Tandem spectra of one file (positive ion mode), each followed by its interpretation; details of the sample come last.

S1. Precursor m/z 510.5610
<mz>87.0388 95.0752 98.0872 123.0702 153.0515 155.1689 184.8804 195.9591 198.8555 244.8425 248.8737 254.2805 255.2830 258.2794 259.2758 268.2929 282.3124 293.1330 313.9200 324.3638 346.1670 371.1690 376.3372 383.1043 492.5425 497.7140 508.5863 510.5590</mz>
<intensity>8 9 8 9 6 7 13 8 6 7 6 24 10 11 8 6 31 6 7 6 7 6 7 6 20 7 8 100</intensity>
Tentative composition C34H72NO+. Eluted at 9.9 min.

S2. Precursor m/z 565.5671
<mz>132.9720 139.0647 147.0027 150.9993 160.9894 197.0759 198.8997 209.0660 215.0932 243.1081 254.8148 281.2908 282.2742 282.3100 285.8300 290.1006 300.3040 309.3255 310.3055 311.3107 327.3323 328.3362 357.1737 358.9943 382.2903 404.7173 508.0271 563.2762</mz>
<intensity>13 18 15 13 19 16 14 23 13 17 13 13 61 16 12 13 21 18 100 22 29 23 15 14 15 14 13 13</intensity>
Tentative composition C36H73N2O2+. Much of the strong signal is not assigned to this ion. Eluted at 10.4 min.

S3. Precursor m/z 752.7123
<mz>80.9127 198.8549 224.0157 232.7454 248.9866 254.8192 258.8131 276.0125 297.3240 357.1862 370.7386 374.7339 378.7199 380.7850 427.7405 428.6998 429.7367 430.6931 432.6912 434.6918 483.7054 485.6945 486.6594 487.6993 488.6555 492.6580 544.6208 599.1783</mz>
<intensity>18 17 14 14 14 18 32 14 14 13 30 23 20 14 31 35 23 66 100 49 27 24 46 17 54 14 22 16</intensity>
Tentative composition C47H94NO5+. Much of the strong signal is not assigned to this ion. Eluted at 10.8 min.

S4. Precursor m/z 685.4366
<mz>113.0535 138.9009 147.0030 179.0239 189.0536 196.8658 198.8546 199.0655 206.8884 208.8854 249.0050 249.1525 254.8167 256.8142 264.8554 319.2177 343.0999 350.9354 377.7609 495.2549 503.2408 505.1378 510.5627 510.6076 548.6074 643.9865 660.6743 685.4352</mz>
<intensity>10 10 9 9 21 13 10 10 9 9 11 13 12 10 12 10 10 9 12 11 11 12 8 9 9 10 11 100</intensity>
The ion is C42H63NaO4P+. Another ion of the same compound would help confirm this. Much of the strong signal is not assigned to this ion. Eluted at 11.1 min.

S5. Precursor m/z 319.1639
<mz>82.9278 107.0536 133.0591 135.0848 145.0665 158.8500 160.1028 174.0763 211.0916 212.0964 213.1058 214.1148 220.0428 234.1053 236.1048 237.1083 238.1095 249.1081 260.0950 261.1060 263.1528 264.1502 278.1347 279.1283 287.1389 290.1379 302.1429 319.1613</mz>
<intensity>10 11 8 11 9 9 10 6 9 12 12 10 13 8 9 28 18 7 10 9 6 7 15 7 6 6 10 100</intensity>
Precursor loses CH4O to 287.1389. Eluted at 12.4 min.

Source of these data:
MS platform: maXis
Study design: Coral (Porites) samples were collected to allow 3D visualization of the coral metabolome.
This injection: run type: blank
Project: 3D Coral Metabolomics
Tags: coral
